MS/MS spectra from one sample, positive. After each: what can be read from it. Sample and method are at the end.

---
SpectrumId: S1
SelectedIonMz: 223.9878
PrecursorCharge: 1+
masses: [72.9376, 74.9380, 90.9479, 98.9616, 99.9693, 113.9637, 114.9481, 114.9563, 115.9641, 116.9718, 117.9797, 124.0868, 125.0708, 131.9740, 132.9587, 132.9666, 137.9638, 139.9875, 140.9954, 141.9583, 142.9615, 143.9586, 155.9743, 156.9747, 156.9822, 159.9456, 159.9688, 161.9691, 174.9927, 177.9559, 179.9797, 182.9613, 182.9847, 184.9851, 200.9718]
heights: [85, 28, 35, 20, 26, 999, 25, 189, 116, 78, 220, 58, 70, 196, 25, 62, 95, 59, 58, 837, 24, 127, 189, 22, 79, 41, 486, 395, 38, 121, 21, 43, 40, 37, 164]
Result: Reads as inorganic or metal-containing ion. (p = 0.80). It comes off at 502 s.

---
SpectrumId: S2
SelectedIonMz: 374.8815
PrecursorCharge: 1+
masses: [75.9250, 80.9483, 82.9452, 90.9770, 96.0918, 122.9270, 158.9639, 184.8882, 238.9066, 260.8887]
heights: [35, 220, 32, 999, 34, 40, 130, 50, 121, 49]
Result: Reads as inorganic or metal-containing ion. (p = 0.80). It comes off at 499 s.

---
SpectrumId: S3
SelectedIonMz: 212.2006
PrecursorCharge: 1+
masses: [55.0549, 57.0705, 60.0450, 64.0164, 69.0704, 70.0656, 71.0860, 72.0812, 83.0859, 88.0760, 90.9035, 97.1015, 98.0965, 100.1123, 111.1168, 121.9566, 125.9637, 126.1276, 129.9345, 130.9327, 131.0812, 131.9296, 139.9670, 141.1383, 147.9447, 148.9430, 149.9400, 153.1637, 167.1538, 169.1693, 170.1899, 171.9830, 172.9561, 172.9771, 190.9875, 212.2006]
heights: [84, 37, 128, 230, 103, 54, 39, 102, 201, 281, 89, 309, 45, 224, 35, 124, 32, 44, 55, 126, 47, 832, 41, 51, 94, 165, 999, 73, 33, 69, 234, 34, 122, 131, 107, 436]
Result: Best ion formula, uncertain: C13H26NO+. Much of the strong signal is not assigned to this ion. It comes off at 500 s.

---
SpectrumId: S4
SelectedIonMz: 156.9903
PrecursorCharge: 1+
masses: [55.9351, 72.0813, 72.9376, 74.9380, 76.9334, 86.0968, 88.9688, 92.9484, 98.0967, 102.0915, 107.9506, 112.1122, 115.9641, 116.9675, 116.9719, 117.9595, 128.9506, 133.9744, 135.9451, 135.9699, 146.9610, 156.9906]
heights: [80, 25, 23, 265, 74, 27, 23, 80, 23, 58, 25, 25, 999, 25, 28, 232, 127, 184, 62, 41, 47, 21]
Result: Reads as inorganic or metal-containing ion. (p = 0.80). It comes off at 500 s.

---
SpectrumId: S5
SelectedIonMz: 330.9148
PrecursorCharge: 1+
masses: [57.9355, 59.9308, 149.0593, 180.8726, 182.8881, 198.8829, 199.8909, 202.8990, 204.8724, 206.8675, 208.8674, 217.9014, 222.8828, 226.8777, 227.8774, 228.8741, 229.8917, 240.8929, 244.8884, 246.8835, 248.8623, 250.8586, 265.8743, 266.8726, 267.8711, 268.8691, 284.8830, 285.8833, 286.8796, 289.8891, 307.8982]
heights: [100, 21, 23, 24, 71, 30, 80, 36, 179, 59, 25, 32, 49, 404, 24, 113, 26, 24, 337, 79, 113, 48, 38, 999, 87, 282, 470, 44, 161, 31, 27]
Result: Reads as inorganic or metal-containing ion. (p = 0.80). It comes off at 502 s.

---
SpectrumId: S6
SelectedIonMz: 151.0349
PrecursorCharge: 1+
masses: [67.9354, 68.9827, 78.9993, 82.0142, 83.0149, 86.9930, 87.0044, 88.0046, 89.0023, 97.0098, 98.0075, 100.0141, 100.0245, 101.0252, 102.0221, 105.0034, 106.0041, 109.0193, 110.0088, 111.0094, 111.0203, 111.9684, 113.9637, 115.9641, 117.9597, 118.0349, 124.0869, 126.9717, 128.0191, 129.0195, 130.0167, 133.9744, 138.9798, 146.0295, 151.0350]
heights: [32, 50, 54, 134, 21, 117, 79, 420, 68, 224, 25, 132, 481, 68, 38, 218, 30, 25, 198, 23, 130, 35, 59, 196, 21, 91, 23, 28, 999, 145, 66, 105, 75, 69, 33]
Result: Reads as magnesium adduct ion (MgC5H7N2O2+). A better scan would help confirm this. (p = 0.77). It comes off at 503 s.

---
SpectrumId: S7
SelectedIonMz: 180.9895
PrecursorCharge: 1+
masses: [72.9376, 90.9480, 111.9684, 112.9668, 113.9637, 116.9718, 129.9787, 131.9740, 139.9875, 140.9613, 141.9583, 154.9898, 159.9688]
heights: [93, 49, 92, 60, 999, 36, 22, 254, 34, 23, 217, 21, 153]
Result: Reads as inorganic or metal-containing ion. (p = 0.80). It comes off at 504 s.

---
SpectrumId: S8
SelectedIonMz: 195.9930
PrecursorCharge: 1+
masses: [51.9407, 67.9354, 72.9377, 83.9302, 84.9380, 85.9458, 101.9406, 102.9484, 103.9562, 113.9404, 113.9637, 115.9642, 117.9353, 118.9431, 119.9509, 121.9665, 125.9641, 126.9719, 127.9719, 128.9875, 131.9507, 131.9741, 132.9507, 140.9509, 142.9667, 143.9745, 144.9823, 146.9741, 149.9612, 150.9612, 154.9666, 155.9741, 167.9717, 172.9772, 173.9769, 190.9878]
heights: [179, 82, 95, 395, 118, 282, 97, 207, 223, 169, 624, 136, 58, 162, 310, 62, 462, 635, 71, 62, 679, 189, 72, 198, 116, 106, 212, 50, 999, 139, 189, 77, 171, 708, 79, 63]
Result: Reads as inorganic or metal-containing ion. (p = 0.80). It comes off at 501 s.

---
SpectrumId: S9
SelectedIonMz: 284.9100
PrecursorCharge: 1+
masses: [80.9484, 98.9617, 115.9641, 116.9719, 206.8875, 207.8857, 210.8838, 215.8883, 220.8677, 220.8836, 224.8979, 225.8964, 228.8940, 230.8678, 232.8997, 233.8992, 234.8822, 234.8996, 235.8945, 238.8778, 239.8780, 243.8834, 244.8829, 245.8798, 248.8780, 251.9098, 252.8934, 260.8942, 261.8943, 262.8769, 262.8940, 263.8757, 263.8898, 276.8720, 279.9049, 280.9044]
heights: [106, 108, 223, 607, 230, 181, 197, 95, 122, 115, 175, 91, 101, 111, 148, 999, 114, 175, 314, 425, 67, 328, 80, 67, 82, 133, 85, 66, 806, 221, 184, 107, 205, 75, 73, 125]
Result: Reads as inorganic or metal-containing ion. (p = 0.80). It comes off at 501 s.

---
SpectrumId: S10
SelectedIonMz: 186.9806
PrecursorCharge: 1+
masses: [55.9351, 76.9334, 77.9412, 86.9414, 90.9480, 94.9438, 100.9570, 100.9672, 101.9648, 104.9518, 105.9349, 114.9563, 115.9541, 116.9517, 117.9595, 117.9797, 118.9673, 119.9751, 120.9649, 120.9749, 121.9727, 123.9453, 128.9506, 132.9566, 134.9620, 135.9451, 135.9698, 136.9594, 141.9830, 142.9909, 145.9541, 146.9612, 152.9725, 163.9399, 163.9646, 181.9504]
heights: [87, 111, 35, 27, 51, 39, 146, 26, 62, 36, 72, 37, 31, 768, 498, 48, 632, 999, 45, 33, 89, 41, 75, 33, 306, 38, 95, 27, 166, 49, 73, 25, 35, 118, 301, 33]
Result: Reads as inorganic or metal-containing ion. (p = 0.80). It comes off at 501 s.

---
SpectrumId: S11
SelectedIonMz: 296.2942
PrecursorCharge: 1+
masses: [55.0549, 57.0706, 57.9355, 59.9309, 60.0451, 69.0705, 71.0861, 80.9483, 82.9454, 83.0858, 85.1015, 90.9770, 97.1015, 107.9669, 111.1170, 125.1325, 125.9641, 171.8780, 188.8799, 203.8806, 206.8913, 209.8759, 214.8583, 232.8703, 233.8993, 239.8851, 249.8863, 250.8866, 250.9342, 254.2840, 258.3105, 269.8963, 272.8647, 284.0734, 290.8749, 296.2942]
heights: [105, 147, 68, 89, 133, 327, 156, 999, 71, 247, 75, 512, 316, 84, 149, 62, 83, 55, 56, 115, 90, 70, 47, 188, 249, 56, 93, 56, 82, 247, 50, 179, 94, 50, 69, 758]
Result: Best ion formula, uncertain: C19H38NO+. It comes off at 499 s.

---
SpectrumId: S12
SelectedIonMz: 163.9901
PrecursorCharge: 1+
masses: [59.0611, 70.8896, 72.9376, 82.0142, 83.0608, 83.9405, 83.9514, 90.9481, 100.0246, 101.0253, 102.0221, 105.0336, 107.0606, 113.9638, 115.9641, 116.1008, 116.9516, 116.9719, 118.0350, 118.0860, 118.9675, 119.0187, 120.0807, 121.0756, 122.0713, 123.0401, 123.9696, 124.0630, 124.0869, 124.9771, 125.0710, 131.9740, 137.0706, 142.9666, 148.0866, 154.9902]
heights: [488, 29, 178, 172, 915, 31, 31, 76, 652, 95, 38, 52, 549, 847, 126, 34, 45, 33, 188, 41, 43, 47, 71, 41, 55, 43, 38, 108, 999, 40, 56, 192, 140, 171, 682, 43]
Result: Reads as iron adduct ion (FeC5H6N3+). A better scan would help confirm this. (p = 0.78). It comes off at 503 s.

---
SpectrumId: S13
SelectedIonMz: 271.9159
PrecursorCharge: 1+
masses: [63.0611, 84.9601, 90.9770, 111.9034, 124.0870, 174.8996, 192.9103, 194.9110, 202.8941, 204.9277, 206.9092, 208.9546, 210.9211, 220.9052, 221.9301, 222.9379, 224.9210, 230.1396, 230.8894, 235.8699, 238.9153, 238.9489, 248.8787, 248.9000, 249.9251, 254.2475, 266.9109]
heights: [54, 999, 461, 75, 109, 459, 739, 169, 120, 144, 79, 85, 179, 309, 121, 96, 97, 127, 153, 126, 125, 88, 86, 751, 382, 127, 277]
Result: Reads as inorganic or metal-containing ion. (p = 0.80). It comes off at 505 s.

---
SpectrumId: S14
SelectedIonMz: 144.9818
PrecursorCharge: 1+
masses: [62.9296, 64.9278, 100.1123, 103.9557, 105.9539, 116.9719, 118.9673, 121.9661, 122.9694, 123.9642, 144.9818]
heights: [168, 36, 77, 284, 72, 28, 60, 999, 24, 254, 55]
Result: Reads as inorganic or metal-containing ion. (p = 0.80). It comes off at 501 s.

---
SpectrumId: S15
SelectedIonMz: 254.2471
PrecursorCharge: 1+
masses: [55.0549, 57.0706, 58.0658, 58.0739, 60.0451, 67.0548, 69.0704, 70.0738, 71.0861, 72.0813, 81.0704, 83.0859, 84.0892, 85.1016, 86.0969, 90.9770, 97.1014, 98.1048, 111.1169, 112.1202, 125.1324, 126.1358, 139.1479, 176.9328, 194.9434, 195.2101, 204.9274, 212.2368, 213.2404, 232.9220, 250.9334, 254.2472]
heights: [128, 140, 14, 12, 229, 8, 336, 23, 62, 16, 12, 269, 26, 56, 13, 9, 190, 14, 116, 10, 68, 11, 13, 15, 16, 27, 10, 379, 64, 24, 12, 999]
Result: Likely formula C16H31NO ([M+H]+, ion C16H32NO+). (p = 0.82). It comes off at 502 s.
Assigned peaks: 55.0549 C4H7+; 57.0706 C4H9+; 60.0451 C2H6NO+; 69.0704 C5H9+; 71.0861 C5H11+; 72.0813 C4H10N+; 83.0859 C6H11+; 85.1016 C6H13+; 97.1014 C7H13+; 111.1169 C8H15+; 125.1324 C9H17+; 195.2101 C14H27+; 212.2368 C14H30N+; 254.2472 C16H32NO+ precursor

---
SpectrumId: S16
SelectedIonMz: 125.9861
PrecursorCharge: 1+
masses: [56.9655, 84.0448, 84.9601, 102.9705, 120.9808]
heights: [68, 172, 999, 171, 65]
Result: Reads as calcium adduct ion (CaC3H4NO2+). (p = 0.65). It comes off at 504 s.

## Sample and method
Source: Homo sapiens
Acquired on: Q Exactive
Sample: material: blood plasma
Dataset: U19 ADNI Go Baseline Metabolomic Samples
